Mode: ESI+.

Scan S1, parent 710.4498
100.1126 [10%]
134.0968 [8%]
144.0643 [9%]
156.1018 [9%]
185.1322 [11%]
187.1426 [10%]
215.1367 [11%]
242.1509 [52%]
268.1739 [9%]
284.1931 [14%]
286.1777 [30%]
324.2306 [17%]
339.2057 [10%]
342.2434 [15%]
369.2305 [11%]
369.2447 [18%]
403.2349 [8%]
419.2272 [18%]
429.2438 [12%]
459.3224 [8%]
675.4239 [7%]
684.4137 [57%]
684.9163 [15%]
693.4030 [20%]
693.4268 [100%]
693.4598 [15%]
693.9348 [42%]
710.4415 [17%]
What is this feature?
Losses from the precursor: NH3 to 693.4268. Low-mass fragments fit 134.0968 C9H12N+, 100.1126 C6H14N+. Eluted at 467 s.

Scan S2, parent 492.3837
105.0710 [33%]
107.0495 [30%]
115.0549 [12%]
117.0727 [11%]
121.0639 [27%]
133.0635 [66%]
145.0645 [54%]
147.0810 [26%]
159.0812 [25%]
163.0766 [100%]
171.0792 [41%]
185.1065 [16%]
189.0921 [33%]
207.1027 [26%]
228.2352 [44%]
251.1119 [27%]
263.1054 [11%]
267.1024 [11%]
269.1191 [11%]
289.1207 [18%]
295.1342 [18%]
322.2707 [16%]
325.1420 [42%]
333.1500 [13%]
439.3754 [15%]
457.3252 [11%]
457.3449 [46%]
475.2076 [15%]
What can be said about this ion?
Losses from the precursor: H2O + NH3 to 457.3449. Candidate ion formulas, none certain: C33H50NO2+ (66% of fragment height). Under C33H50NO2+: peaks explained: 457.3449 C33H45O+, 263.1054 C18H15O2+, 189.0921 C12H13O2+, 171.0792 C12H11O+, 163.0766 C10H11O2+, 159.0812 C11H11O+, 147.0810 C10H11O+, 145.0645 C10H9O+, 133.0635 C9H9O+, 121.0639 C8H9O+, 115.0549 C9H7+, 107.0495 C7H7O+, 105.0710 C8H9+. Eluted at 478 s.

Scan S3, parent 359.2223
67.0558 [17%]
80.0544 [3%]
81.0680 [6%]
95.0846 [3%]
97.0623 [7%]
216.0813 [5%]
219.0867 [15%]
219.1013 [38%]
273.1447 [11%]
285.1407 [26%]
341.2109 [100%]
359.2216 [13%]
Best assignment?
[M+H]+ of C22H30O4; best candidate, uncertain: Cannabidiolic acid, C=C(C)C1CCC(C)=CC1c1c(O)cc(CCCCC)c(C(=O)O)c1O. Eluted at 463 s.
Ranked candidates for C22H30O4 [M+H]+: Cannabidiolic acid, C=C(C)C1CCC(C)=CC1c1c(O)cc(CCCCC)c(C(=O)O)c1O 0.55 | something else 0.45
Peak assignments: m/z 219.1013 C13H15O3+ (loss of C9H16O) | m/z 341.2109 C22H29O3+ (loss of H2O) | m/z 359.2216 precursor

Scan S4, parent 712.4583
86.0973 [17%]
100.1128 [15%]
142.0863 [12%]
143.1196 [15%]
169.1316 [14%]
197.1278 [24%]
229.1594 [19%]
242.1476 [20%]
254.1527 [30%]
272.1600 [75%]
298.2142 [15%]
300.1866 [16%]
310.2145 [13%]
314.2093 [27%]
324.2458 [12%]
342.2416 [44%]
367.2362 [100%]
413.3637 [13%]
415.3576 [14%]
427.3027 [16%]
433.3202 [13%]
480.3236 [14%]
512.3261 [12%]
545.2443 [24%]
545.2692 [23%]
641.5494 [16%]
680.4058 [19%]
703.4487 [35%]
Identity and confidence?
Low-mass fragments fit 100.1128 C6H14N+, 86.0973 C5H12N+. Eluted at 513 s.

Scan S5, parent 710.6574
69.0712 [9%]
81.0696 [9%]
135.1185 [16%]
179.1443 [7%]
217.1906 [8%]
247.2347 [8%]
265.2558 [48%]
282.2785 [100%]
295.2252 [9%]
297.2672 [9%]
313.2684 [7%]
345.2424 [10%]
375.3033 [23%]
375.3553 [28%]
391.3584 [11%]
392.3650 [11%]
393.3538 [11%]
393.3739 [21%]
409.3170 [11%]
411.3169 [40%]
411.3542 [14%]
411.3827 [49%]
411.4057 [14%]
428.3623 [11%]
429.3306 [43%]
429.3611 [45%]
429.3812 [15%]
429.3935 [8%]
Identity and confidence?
Low-mass fragments fit 69.0712 C5H9+. Eluted at 536 s.

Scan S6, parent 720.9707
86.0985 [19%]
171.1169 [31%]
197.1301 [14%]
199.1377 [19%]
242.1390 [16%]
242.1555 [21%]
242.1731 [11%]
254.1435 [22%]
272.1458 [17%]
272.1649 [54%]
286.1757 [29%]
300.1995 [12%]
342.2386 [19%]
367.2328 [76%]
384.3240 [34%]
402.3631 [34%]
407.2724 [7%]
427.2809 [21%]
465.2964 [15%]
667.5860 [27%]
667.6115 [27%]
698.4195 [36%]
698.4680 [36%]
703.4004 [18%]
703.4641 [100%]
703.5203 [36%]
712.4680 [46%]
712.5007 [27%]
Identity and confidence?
Low-mass fragments fit 171.1169 C13H15+. Eluted at 515 s.

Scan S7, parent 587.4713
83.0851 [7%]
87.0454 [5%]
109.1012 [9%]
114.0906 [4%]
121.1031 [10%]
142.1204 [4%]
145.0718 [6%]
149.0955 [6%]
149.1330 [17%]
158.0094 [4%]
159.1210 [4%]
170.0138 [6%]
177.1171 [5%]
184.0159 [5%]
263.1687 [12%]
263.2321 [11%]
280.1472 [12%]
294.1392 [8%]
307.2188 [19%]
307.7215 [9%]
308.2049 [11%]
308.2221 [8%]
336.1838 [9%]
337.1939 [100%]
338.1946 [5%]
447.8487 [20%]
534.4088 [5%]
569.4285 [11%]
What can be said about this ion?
Low-mass fragments fit 149.1330 C11H17+, 109.1012 C8H13+, 83.0851 C6H11+. Eluted at 505 s.

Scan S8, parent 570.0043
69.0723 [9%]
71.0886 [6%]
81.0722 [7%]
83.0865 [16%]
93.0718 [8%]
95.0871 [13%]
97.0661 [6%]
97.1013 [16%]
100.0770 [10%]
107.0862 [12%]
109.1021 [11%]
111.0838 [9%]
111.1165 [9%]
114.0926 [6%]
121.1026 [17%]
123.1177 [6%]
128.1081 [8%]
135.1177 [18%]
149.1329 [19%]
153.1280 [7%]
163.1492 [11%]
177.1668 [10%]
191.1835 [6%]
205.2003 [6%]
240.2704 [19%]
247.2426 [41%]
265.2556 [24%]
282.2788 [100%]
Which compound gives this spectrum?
Low-mass fragments fit 163.1492 C12H19+, 149.1329 C11H17+, 135.1177 C10H15+, 128.1081 C7H14NO+, 123.1177 C9H15+, 121.1026 C9H13+, 114.0926 C6H12NO+, 111.1165 C8H15+, 109.1021 C8H13+, 107.0862 C8H11+, 100.0770 C5H10NO+, 97.1013 C7H13+, 97.0661 C6H9O+, 83.0865 C6H11+. Eluted at 528 s.

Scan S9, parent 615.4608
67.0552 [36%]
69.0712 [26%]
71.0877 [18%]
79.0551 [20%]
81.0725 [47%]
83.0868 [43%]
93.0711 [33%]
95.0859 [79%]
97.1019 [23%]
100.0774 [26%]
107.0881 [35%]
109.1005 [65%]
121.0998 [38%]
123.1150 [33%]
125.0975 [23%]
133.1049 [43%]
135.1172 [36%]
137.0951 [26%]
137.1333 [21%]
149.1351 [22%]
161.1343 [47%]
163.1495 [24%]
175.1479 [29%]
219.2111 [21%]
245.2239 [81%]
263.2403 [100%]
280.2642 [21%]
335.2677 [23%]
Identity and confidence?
Low-mass fragments fit 163.1495 C12H19+, 137.1333 C10H17+, 135.1172 C10H15+, 125.0975 C8H13O+, 97.1019 C7H13+, 95.0859 C7H11+, 93.0711 C7H9+, 83.0868 C6H11+, 79.0551 C6H7+, 69.0712 C5H9+, 67.0552 C5H7+. Eluted at 502 s.

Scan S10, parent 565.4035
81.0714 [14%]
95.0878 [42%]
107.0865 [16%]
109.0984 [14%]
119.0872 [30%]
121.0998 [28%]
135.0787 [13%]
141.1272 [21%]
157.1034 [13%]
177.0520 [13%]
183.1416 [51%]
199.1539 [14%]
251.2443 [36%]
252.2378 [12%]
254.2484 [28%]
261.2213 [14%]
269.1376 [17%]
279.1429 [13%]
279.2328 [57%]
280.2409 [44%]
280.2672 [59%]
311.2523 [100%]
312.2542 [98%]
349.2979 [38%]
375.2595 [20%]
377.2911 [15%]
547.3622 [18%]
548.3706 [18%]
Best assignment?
Low-mass fragments fit 107.0865 C8H11+. Eluted at 491 s.

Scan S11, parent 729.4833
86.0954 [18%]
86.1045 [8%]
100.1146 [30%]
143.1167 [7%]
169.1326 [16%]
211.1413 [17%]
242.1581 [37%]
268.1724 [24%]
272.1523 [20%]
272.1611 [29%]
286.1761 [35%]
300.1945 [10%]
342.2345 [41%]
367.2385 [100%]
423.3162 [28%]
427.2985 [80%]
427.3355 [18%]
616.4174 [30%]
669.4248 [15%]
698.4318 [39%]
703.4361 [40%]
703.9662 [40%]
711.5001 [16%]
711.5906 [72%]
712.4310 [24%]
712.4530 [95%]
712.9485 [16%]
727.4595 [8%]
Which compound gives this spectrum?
Losses from the precursor: NH3 to 712.4530. Low-mass fragments fit 86.0954 C5H12N+. Eluted at 514 s.

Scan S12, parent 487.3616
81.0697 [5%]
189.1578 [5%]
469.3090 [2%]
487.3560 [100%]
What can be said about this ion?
Best ion formula, uncertain: C25H52NaO7+. This ion alone may not settle the call. Eluted at 468 s.

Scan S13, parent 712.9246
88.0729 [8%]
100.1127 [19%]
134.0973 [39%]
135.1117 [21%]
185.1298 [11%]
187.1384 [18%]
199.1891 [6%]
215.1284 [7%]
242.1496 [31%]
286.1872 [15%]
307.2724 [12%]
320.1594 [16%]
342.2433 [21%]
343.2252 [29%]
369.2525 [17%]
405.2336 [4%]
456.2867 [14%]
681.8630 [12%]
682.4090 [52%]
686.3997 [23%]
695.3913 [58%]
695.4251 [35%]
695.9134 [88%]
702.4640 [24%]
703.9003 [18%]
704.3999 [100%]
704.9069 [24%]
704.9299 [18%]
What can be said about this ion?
Low-mass fragments fit 135.1117 C5H15N2O2+, 134.0973 C9H12N+, 100.1127 C6H14N+. Eluted at 466 s.

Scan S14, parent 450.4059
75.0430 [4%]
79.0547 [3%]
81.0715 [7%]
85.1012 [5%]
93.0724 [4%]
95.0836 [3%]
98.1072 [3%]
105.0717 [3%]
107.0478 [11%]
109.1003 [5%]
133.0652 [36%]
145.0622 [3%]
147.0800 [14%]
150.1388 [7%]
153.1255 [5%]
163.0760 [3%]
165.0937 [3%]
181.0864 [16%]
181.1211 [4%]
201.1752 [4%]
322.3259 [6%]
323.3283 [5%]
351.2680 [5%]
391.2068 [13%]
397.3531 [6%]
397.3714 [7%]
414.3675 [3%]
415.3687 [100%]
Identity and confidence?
Losses from the precursor: H2O + NH3 to 415.3687. Candidate ion formulas, none certain: C27H52N3O2+ (65% of fragment height). Eluted at 520 s.

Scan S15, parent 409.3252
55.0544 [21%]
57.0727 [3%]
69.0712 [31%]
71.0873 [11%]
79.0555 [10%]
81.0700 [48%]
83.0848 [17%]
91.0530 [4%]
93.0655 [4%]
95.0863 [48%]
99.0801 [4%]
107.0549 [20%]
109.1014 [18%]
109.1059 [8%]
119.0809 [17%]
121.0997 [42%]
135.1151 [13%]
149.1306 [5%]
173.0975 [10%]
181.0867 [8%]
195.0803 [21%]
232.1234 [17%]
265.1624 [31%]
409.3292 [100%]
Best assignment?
Low-mass fragments fit 109.1014 C8H13+, 95.0863 C7H11+, 83.0848 C6H11+, 81.0700 C6H9+, 79.0555 C6H7+, 69.0712 C5H9+, 55.0544 C4H7+. Eluted at 509 s.

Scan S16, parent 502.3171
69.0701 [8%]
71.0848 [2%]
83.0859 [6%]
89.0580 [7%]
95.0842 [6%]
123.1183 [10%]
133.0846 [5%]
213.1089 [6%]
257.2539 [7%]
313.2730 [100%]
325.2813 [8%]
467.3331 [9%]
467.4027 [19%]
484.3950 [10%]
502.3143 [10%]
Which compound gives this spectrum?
Low-mass fragments fit 83.0859 C6H11+, 69.0701 C5H9+. Eluted at 514 s.

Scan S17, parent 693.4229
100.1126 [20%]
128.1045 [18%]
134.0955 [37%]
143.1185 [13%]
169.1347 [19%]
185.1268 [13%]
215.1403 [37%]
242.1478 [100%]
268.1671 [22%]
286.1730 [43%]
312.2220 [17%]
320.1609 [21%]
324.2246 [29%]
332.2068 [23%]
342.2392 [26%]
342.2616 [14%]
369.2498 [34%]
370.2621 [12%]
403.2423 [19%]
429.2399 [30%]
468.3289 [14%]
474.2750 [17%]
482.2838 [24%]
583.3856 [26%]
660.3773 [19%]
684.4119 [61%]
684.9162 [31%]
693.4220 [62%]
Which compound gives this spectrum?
Low-mass fragments fit 169.1347 C9H17N2O+, 100.1126 C6H14N+. Eluted at 467 s.

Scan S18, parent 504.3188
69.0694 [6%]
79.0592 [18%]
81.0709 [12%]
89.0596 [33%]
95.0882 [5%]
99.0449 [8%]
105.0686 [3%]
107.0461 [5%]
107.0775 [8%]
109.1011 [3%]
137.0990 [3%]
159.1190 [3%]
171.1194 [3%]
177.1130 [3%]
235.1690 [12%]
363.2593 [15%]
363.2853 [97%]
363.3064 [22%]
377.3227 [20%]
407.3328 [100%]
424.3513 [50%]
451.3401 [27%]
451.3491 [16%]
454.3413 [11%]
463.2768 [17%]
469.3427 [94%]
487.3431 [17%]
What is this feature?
Losses from the precursor: HPO3 to 424.3513. Low-mass fragments fit 89.0596 C4H9O2+, 81.0709 C6H9+, 69.0694 C5H9+. Eluted at 478 s.

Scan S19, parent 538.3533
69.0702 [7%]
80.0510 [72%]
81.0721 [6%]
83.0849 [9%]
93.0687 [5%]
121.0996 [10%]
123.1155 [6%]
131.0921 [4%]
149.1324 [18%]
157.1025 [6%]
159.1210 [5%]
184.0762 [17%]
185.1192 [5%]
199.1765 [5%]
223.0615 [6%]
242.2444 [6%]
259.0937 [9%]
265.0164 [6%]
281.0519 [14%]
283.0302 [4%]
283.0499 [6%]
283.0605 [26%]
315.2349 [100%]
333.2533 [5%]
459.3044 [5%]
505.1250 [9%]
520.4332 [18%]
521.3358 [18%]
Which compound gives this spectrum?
Low-mass fragments fit 149.1324 C11H17+, 83.0849 C6H11+, 69.0702 C5H9+. Eluted at 501 s.

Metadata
Source given for the study: unidentified soil organisms
Instrument: TripleTOF 5600
Material: soil
Method: positive mode, TripleTOF 5600
Study: Nitrogen deposition soil samples
Keywords: untargeted soil metabolomics
MassIVE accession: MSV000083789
